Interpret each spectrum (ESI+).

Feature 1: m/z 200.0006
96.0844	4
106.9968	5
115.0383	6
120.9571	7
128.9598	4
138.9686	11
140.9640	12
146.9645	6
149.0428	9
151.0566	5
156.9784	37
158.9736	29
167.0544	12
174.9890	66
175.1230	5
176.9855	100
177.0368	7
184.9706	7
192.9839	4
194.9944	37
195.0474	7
Likely inorganic or metal-containing ion. Confidence 0.80. Elutes at 1.7 min.

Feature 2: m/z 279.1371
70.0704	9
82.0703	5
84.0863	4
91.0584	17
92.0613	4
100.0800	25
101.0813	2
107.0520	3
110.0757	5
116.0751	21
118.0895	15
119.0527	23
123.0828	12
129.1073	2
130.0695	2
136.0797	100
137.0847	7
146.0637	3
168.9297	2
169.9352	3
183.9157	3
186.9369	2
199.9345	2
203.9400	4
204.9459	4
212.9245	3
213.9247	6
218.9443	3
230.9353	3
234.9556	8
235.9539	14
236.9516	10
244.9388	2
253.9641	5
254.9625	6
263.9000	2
Best ion formula, uncertain: C14H19N2O4+. Much of the strong signal is not assigned to this ion. Elutes at 1.7 min.

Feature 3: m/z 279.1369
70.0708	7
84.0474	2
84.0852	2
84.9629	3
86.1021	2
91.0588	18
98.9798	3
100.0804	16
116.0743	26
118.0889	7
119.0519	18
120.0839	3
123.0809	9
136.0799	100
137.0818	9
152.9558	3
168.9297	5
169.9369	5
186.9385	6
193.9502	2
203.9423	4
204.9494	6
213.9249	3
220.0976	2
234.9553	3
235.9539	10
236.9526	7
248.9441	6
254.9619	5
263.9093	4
Best ion formula, uncertain: C14H19N2O4+. A better scan would help confirm this. Much of the strong signal is not assigned to this ion. Elutes at 1.6 min.

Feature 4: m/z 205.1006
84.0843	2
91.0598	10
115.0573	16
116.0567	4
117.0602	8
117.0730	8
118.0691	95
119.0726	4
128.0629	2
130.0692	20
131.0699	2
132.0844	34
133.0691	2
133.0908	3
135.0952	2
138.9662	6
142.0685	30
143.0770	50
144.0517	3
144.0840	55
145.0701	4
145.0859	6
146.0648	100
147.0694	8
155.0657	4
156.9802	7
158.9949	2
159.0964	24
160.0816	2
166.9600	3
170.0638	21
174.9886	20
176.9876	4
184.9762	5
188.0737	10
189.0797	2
C11H13N2O2+; most likely C11H12N2O2 as [M+H]+. No structure assigned. Much of the strong signal is not assigned to this ion. Elutes at 1.6 min.

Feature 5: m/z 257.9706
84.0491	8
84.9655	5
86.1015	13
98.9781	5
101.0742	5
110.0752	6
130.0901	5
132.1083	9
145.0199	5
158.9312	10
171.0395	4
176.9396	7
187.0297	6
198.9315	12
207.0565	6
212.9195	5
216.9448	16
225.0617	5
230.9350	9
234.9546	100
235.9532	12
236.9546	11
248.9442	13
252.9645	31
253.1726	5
Likely inorganic or metal-containing ion. Confidence 0.80. Elutes at 1.5 min.

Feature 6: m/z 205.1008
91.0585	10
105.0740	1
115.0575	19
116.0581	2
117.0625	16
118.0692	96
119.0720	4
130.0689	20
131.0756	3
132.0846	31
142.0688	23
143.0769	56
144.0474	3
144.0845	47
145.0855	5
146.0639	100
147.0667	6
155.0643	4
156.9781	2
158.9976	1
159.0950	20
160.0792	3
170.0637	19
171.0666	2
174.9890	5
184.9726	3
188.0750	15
C11H13N2O2+; most likely C11H12N2O2 as [M+H]+. No structure assigned. Much of the strong signal is not assigned to this ion. Elutes at 1.6 min.

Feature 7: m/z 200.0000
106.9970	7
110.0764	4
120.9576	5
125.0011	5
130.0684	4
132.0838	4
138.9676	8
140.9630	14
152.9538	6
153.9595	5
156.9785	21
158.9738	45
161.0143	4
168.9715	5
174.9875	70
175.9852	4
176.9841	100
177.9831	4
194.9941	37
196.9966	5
Likely inorganic or metal-containing ion. Confidence 0.80. Elutes at 1.5 min.

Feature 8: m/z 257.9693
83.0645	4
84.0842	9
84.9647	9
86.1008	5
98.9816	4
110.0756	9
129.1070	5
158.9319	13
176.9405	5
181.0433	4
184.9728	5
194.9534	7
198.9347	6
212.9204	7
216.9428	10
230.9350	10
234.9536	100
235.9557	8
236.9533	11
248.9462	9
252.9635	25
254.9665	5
Likely inorganic or metal-containing ion. Confidence 0.80. Elutes at 1.8 min.

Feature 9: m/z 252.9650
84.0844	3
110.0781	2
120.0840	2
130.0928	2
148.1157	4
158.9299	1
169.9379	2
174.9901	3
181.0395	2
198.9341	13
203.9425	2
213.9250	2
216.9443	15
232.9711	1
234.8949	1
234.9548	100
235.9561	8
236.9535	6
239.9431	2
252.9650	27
Likely inorganic or metal-containing ion. Confidence 0.80. Elutes at 1.8 min.

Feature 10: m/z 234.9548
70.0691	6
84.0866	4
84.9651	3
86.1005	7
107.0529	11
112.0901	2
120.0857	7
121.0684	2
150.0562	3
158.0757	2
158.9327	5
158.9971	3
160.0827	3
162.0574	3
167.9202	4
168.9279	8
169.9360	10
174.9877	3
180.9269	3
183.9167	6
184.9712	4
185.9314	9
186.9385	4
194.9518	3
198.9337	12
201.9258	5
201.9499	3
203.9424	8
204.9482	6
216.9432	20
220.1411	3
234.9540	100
Likely inorganic or metal-containing ion. Confidence 0.80. Elutes at 1.5 min.

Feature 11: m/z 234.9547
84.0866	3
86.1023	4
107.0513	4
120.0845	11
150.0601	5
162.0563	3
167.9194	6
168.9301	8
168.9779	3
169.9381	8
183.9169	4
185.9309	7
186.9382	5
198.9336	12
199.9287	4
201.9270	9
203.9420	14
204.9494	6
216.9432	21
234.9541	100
Likely inorganic or metal-containing ion. Confidence 0.80. Elutes at 1.4 min.

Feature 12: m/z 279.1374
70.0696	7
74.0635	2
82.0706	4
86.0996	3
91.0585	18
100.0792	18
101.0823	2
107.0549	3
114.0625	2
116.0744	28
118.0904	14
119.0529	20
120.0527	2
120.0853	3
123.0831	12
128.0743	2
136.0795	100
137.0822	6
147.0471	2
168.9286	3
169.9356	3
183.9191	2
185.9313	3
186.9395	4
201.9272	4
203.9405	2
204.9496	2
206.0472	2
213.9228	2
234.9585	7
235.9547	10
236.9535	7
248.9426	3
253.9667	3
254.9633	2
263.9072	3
Best ion formula, uncertain: C14H19N2O4+. A better scan would help confirm this. Much of the strong signal is not assigned to this ion. Elutes at 1.7 min.

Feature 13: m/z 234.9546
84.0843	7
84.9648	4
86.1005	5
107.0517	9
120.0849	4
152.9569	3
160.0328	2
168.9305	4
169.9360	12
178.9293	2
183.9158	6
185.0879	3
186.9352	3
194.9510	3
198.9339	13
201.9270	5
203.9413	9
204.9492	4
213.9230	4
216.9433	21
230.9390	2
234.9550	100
Likely inorganic or metal-containing ion. Confidence 0.80. Elutes at 1.4 min.

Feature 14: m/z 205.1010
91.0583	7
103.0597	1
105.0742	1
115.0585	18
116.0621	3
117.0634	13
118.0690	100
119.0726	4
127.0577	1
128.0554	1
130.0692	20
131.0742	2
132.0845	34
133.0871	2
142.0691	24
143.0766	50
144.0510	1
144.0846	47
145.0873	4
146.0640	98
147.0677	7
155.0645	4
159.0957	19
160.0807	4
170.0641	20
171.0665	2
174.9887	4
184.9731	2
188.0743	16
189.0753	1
C11H13N2O2+; most likely C11H12N2O2 as [M+H]+. No structure assigned. Much of the strong signal is not assigned to this ion. Elutes at 1.7 min.

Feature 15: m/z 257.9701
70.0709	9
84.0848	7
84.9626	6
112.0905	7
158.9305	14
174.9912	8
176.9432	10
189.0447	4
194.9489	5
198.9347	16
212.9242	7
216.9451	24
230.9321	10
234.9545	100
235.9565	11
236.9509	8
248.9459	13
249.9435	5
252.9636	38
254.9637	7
Likely inorganic or metal-containing ion. Confidence 0.80. Elutes at 1.7 min.

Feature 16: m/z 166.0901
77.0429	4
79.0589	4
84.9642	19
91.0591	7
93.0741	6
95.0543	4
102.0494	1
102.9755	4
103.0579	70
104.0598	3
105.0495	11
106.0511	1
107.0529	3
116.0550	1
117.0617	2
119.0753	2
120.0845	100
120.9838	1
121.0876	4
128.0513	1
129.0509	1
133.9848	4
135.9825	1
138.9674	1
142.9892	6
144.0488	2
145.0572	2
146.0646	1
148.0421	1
Mass differences fit CH2O2 to 120.0845. Formula candidates: C6H16NO2S+, score 0.57. The first would be C6H15NO2S as [M+H]+. If C6H16NO2S+: assigned ions: 120.0845 C5H14NS+, 103.0579 C5H11S+, 91.0591 C4H11S+. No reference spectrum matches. Elutes at 1.4 min.

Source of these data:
Source: Mus musculus
Mass spectrometer: impact
Preparation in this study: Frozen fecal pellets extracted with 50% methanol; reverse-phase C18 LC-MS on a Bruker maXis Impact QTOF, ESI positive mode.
Treatment: Trypanosoma cruzi infection (CL+Luc)
Health: Chagas disease (infected)
Latitude and longitude as deposited: 32.84 N, 117.26 W
Method: LC-MS C18 positive ESI, maXis Impact
Time: day 28 post-infection
Infection phase: post
Material: feces
Extract: 50% methanol
Keywords: Chagas, fecal, Trypanosoma cruzi
Accession: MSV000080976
